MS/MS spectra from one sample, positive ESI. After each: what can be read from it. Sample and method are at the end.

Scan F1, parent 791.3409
Major (> 30 %): 225.0880 / 226.0974 [C15H14O2+•] / 258.1251 [C16H18O3+•]. Moderate (5–30 %): 197.0945 [C14H13O+] / 198.1018 / 215.1095 / 227.1038 [C15H15O2+] / 243.0952 / 257.1121 / 259.1259.
Interpretation: Ion formula probably C47H51O11+. Confidence 0.75. RT 34.0 min.
Structure candidates for C47H52O12 [M+H-H2O]+, most likely first: COC(=O)C(C)=C1C(=O)C(O)C2C3=C(CCC(C(=O)OC)(C4=CC5=C(CC(C)(C(=O)OC)C6=CC7=C(C)C8CC8C7(C)C(O)C6=O)C6CC6C5(C)C(O)C4=O)C13)C1CC12: 13%; something else: 87%

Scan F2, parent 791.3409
Major (> 30 %): 258.1233 [C16H18O3+•] / 773.3324 [C47H49O10+] / 774.3305 [C47H50O10+•]. Moderate (5–30 %): 226.0969 [C15H14O2+•] / 243.1002 [C15H15O3+] / 257.1132 / 259.1287 / 713.2979 / 742.3029 / 775.3349.
Interpretation: Ion formula probably C47H51O11+. A better scan would help confirm this. Confidence 0.74. RT 34.0 min.

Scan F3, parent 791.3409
Major (> 30 %): 226.0946 / 258.1232 [C16H18O3+•]. Moderate (5–30 %): 225.0898 / 227.1029 / 243.0995 [C15H15O3+] / 257.1150 [C16H17O3+] / 259.1280 / 773.3250 [C47H49O10+]. Minor (≤ 5 %): 111.0880 / 713.3110 [C45H45O8+].
Interpretation: Ion formula probably C47H51O11+. Confidence 0.75. RT 34.0 min.
Structure candidates for C47H52O12 [M+H-H2O]+, most likely first: COC(=O)C(C)=C1C(=O)C(O)C2C3=C(CCC(C(=O)OC)(C4=CC5=C(CC(C)(C(=O)OC)C6=CC7=C(C)C8CC8C7(C)C(O)C6=O)C6CC6C5(C)C(O)C4=O)C13)C1CC12: 13%; something else: 87%

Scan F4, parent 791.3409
Major (> 30 %): 225.0889 / 226.0970 [C15H14O2+•] / 227.1003 / 258.1230 [C16H18O3+•]. Moderate (5–30 %): 197.0962 [C14H13O+] / 198.1007 / 215.1064 [C14H15O2+] / 243.0989 [C15H15O3+] / 257.1131 / 259.1263.
Interpretation: Ion formula probably C47H51O11+. Confidence 0.75. RT 34.0 min.
Structure candidates for C47H52O12 [M+H-H2O]+, most likely first: COC(=O)C(C)=C1C(=O)C(O)C2C3=C(CCC(C(=O)OC)(C4=CC5=C(CC(C)(C(=O)OC)C6=CC7=C(C)C8CC8C7(C)C(O)C6=O)C6CC6C5(C)C(O)C4=O)C13)C1CC12: 13%; something else: 87%

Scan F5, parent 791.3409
Major (> 30 %): 258.1235 [C16H18O3+•] / 773.3283 [C47H49O10+] / 774.3287. Moderate (5–30 %): 225.0899 / 226.0922 / 257.1135 / 259.1270 / 741.3094 / 742.2974 / 775.3364.
Interpretation: Ion formula probably C47H51O11+. A better scan would help confirm this. Confidence 0.74. RT 34.0 min.

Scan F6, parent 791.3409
Major (> 30 %): 258.1237 [C16H18O3+•]. Moderate (5–30 %): 197.0944 [C14H13O+] / 225.0890 / 226.0966 [C15H14O2+•] / 227.1019 / 243.0995 [C15H15O3+] / 257.1160 [C16H17O3+] / 259.1259 / 713.3046 [C45H45O8+] / 773.3319 [C47H49O10+].
Interpretation: Ion formula probably C47H51O11+. Confidence 0.75. RT 34.0 min.
Structure candidates for C47H52O12 [M+H-H2O]+, most likely first: COC(=O)C(C)=C1C(=O)C(O)C2C3=C(CCC(C(=O)OC)(C4=CC5=C(CC(C)(C(=O)OC)C6=CC7=C(C)C8CC8C7(C)C(O)C6=O)C6CC6C5(C)C(O)C4=O)C13)C1CC12: 13%; something else: 87%

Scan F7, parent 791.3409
Major (> 30 %): 225.0889 / 226.0975 [C15H14O2+•] / 258.1239 [C16H18O3+•]. Moderate (5–30 %): 197.0958 [C14H13O+] / 215.1040 [C14H15O2+] / 227.1021 / 243.0980 / 249.0907 [C17H13O2+] / 257.1145 [C16H17O3+] / 259.1265.
Interpretation: Ion formula probably C47H51O11+. Confidence 0.75. RT 34.0 min.
Structure candidates for C47H52O12 [M+H-H2O]+, most likely first: COC(=O)C(C)=C1C(=O)C(O)C2C3=C(CCC(C(=O)OC)(C4=CC5=C(CC(C)(C(=O)OC)C6=CC7=C(C)C8CC8C7(C)C(O)C6=O)C6CC6C5(C)C(O)C4=O)C13)C1CC12: 13%; something else: 87%

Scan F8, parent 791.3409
Major (> 30 %): 258.1230 [C16H18O3+•] / 773.3265 [C47H49O10+] / 774.3295. Moderate (5–30 %): 111.0897 / 225.0880 / 226.0993 / 257.1138 / 259.1294 / 775.3294 / 791.3484.
Interpretation: Ion formula probably C47H51O11+. A better scan would help confirm this. Confidence 0.74. RT 34.0 min.

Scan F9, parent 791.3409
Major (> 30 %): 258.1238 [C16H18O3+•]. Moderate (5–30 %): 215.1042 [C14H15O2+] / 225.0918 / 226.0966 [C15H14O2+•] / 227.1021 / 243.0967 / 257.1158 [C16H17O3+] / 259.1282 / 773.3309 [C47H49O10+]. Minor (≤ 5 %): 258.2678.
Interpretation: Ion formula probably C47H51O11+. Confidence 0.75. RT 34.0 min.
Structure candidates for C47H52O12 [M+H-H2O]+, most likely first: COC(=O)C(C)=C1C(=O)C(O)C2C3=C(CCC(C(=O)OC)(C4=CC5=C(CC(C)(C(=O)OC)C6=CC7=C(C)C8CC8C7(C)C(O)C6=O)C6CC6C5(C)C(O)C4=O)C13)C1CC12: 13%; something else: 87%

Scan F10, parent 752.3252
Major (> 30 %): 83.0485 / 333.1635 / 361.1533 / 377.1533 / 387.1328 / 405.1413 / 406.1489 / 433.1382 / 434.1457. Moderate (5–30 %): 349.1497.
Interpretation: No annotation. RT 35.1 min.

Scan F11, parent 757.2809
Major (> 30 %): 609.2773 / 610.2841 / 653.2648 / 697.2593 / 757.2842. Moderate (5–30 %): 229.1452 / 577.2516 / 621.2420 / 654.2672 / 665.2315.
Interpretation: Mass differences fit C2H4O2 to 697.2593. RT 35.1 min.

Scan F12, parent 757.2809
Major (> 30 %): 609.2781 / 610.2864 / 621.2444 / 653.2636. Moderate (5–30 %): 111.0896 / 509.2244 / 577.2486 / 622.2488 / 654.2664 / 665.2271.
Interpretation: Ranked ion formulas (unconfirmed): C28H50N2NaO20+, score 0.12. RT 35.1 min.

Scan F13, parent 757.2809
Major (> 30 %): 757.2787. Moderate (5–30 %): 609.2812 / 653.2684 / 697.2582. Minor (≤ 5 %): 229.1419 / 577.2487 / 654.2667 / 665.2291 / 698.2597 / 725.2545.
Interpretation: Mass differences fit CH4O to 725.2545, C2H4O2 to 697.2582. Ranked ion formulas (unconfirmed): C28H50N2NaO20+, score 0.13. RT 35.2 min.

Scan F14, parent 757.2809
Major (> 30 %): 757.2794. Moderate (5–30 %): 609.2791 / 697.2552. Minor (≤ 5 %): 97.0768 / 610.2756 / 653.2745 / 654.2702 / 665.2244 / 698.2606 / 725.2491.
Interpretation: By mass alone: 97.0768 C5H9N2+. RT 35.2 min.

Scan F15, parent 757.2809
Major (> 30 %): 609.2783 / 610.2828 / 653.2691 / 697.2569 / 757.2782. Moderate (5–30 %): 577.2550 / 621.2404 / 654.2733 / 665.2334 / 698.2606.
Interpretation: Mass differences fit C2H4O2 to 697.2569. RT 35.2 min.

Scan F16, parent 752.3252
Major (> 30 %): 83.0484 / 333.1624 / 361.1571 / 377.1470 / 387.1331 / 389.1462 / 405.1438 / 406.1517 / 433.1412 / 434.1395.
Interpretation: Unassigned. RT 35.4 min.

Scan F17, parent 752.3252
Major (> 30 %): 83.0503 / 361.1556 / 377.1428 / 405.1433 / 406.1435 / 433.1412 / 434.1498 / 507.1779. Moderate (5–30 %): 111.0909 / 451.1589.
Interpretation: By mass alone: 111.0909 C6H11N2+. RT 35.4 min.

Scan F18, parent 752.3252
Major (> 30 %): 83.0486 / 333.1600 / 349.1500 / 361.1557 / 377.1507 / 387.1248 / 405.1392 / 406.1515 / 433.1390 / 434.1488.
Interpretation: No annotation. RT 35.4 min.

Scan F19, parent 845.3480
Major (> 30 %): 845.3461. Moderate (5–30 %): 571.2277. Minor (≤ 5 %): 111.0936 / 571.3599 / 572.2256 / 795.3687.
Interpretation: Likely formula C48H54O12 ([M+Na]+, ion C48H54NaO12+). A better scan would help confirm this. Confidence 0.73. RT 35.8 min.
Structure candidates for C48H54O12 [M+Na]+, most likely first: COC(=O)C(C)=C1C(=O)C(O)C2(C)C3=C(CCC(C(=O)OC)(C4=CC5=C(CC(C)(C(=O)OC)C6=CC7=C(C)C8CC8C7(C)C(O)C6=O)C6CC6C5(C)C(O)C4=O)C13)C1CC12: 29%; COC(=O)C(C)=C1C(=O)C(O)C2(C)C3=C(CCC(C(=O)OC)(C4=CC5=C(CC(C(=O)OC)C6=C(C)C7=C(C)C8CC8C7(C)C(O)C6=O)C6CC6C5(C)C(O)C4=O)C13)C1CC12: 21%; something else: 50%

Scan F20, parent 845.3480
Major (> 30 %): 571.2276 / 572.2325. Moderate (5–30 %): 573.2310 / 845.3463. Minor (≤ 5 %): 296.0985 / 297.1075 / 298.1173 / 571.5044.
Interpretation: Tentatively COC(=O)C(C)=C1C(=O)C(O)C2(C)C3=C(CCC(C(=O)OC)(C4=CC5=C(CC(C(=O)OC)C6=C(C)C7=C(C)C8CC8C7(C)C(O)C6=O)C6CC6C5(C)C(O)C4=O)C13)C1CC12 or a related isomer (C48H54O12, [M+Na]+). Confidence 0.51. RT 35.8 min.
Structure candidates for C48H54O12 [M+Na]+, most likely first: COC(=O)C(C)=C1C(=O)C(O)C2(C)C3=C(CCC(C(=O)OC)(C4=CC5=C(CC(C)(C(=O)OC)C6=CC7=C(C)C8CC8C7(C)C(O)C6=O)C6CC6C5(C)C(O)C4=O)C13)C1CC12: 30%; COC(=O)C(C)=C1C(=O)C(O)C2(C)C3=C(CCC(C(=O)OC)(C4=CC5=C(CC(C(=O)OC)C6=C(C)C7=C(C)C8CC8C7(C)C(O)C6=O)C6CC6C5(C)C(O)C4=O)C13)C1CC12: 29%; something else: 41%

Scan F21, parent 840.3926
Major (> 30 %): 791.3381 [C47H51O11+] / 792.3397 [C46H50NO11+]. Moderate (5–30 %): 275.1267 [C16H19O4+] / 713.3068 [C45H45O8+] / 741.2988 [C46H45O9+] / 759.3130 [C46H47O10+] / 773.3287 [C47H49O10+] / 774.3314 [C47H50O10+•] / 793.3457. Minor (≤ 5 %): 243.0985 [C15H15O3+].
Interpretation: Ion formula probably C48H58NO12+. Confidence 0.51. RT 35.9 min.

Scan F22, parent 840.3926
Major (> 30 %): 215.1051 [C14H15O2+] / 243.1007 [C15H15O3+] / 275.1271 [C16H19O4+] / 309.1109 [C19H17O4+] / 713.3079 [C45H45O8+] / 731.3178 [C45H47O9+] / 759.3148 [C46H47O10+] / 773.3278 [C47H49O10+] / 791.3367 [C47H51O11+] / 792.3458 [C47H52O11+•].
Interpretation: Ion formula probably C48H58NO12+. Confidence 0.56. RT 35.9 min.

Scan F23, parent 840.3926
Major (> 30 %): 119.0829 / 197.0965 [C14H13O+] / 201.0896 [C13H13O2+] / 215.1052 [C14H15O2+] / 225.0897 / 243.1000 [C15H15O3+] / 247.1320 [C15H19O3+] / 275.1261 [C16H19O4+]. Moderate (5–30 %): 257.1197 [C19H15N+•] / 653.2809 [C35H43NO11+•].
Interpretation: Ion formula probably C48H58NO12+. Another ion of the same compound would help confirm this. Confidence 0.76. RT 35.9 min.

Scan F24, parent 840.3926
Major (> 30 %): 791.3386 [C47H51O11+] / 792.3419 [C47H52O11+•]. Moderate (5–30 %): 243.0983 / 713.3096 [C45H45O8+] / 741.2938 / 759.3129 [C46H47O10+] / 760.3170 / 773.3275 [C47H49O10+] / 774.3353 [C47H50O10+•] / 793.3418 [C46H51NO11+•].
Interpretation: Ion formula probably C48H58NO12+. Confidence 0.51. RT 35.9 min.
Structure candidates for C48H54O12 [M+NH4]+, most likely first: COC(=O)C(C)=C1C(=O)C(O)C2(C)C3=C(CCC(C(=O)OC)(C4=CC5=C(CC(C(=O)OC)C6=C(C)C7=C(C)C8CC8C7(C)C(O)C6=O)C6CC6C5(C)C(O)C4=O)C13)C1CC12: 20%; something else: 80%

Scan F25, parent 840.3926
Major (> 30 %): 119.0834 / 225.0918 / 243.0986 [C15H15O3+] / 275.1259 [C16H19O4+] / 309.1112 [C19H17O4+] / 741.2986 [C46H45O9+] / 759.3109 [C46H47O10+] / 773.3202 / 791.3381 [C47H51O11+] / 792.3448 [C47H52O11+•].
Interpretation: Ion formula probably C48H58NO12+. Confidence 0.56. RT 35.9 min.

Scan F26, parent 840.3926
Major (> 30 %): 119.0839 [C9H11+] / 197.0950 [C14H13O+] / 201.0906 [C13H13O2+] / 215.1042 [C14H15O2+] / 225.0887 / 243.1003 [C15H15O3+] / 245.1163 [C15H17O3+] / 247.1318 [C15H19O3+] / 275.1281 [C16H19O4+]. Moderate (5–30 %): 244.1054.
Interpretation: Likely formula C48H54O12 ([M+NH4]+, ion C48H58NO12+). Another ion of the same compound would help confirm this. Confidence 0.72. RT 35.9 min.

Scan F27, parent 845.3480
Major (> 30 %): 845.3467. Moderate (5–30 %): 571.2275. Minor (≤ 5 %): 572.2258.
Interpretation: Tentatively COC(=O)C(C)=C1C(=O)C(O)C2(C)C3=C(CCC(C(=O)OC)(C4=CC5=C(CC(C(=O)OC)C6=C(C)C7=C(C)C8CC8C7(C)C(O)C6=O)C6CC6C5(C)C(O)C4=O)C13)C1CC12 or a related isomer (C48H54O12, [M+Na]+). Confidence 0.51. RT 36.0 min.
Structure candidates for C48H54O12 [M+Na]+, most likely first: COC(=O)C(C)=C1C(=O)C(O)C2(C)C3=C(CCC(C(=O)OC)(C4=CC5=C(CC(C)(C(=O)OC)C6=CC7=C(C)C8CC8C7(C)C(O)C6=O)C6CC6C5(C)C(O)C4=O)C13)C1CC12: 30%; COC(=O)C(C)=C1C(=O)C(O)C2(C)C3=C(CCC(C(=O)OC)(C4=CC5=C(CC(C(=O)OC)C6=C(C)C7=C(C)C8CC8C7(C)C(O)C6=O)C6CC6C5(C)C(O)C4=O)C13)C1CC12: 29%; something else: 41%

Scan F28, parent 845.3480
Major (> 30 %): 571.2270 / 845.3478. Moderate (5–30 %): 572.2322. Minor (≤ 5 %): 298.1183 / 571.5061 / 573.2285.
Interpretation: Tentatively COC(=O)C(C)=C1C(=O)C(O)C2(C)C3=C(CCC(C(=O)OC)(C4=CC5=C(CC(C(=O)OC)C6=C(C)C7=C(C)C8CC8C7(C)C(O)C6=O)C6CC6C5(C)C(O)C4=O)C13)C1CC12 or a related isomer (C48H54O12, [M+Na]+). Confidence 0.51. RT 36.0 min.
Structure candidates for C48H54O12 [M+Na]+, most likely first: COC(=O)C(C)=C1C(=O)C(O)C2(C)C3=C(CCC(C(=O)OC)(C4=CC5=C(CC(C)(C(=O)OC)C6=CC7=C(C)C8CC8C7(C)C(O)C6=O)C6CC6C5(C)C(O)C4=O)C13)C1CC12: 30%; COC(=O)C(C)=C1C(=O)C(O)C2(C)C3=C(CCC(C(=O)OC)(C4=CC5=C(CC(C(=O)OC)C6=C(C)C7=C(C)C8CC8C7(C)C(O)C6=O)C6CC6C5(C)C(O)C4=O)C13)C1CC12: 29%; something else: 41%

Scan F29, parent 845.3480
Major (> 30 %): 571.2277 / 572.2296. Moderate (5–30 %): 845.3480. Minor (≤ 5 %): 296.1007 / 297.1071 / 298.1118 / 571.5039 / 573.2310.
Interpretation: Tentatively COC(=O)C(C)=C1C(=O)C(O)C2(C)C3=C(CCC(C(=O)OC)(C4=CC5=C(CC(C(=O)OC)C6=C(C)C7=C(C)C8CC8C7(C)C(O)C6=O)C6CC6C5(C)C(O)C4=O)C13)C1CC12 or a related isomer (C48H54O12, [M+Na]+). Confidence 0.51. RT 36.0 min.
Structure candidates for C48H54O12 [M+Na]+, most likely first: COC(=O)C(C)=C1C(=O)C(O)C2(C)C3=C(CCC(C(=O)OC)(C4=CC5=C(CC(C)(C(=O)OC)C6=CC7=C(C)C8CC8C7(C)C(O)C6=O)C6CC6C5(C)C(O)C4=O)C13)C1CC12: 30%; COC(=O)C(C)=C1C(=O)C(O)C2(C)C3=C(CCC(C(=O)OC)(C4=CC5=C(CC(C(=O)OC)C6=C(C)C7=C(C)C8CC8C7(C)C(O)C6=O)C6CC6C5(C)C(O)C4=O)C13)C1CC12: 29%; something else: 41%

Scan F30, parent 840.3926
Major (> 30 %): 791.3389 [C47H51O11+] / 792.3402 [C46H50NO11+]. Moderate (5–30 %): 243.1044 [C8H19O8+] / 713.3131 / 741.3073 [C46H45O9+] / 759.3188 [C42H49NO12+•] / 760.3179 / 773.3306 [C47H49O10+] / 774.3286 [C46H48NO10+] / 793.3476 [C46H51NO11+•].
Interpretation: Ion formula probably C48H58NO12+. Confidence 0.51. RT 36.0 min.

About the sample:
Species: Sarcandra hainanensis
Instrument: 6520B Q-TOF LC/MS
Preparation in this study: Plant extract analysed by UPLC-MS/MS on an Agilent 6520B Q-TOF in positive mode, with separate acquisitions for precursor ranges 200-400, 400-600 and 600-1000.
This injection: material: plant extract
Study: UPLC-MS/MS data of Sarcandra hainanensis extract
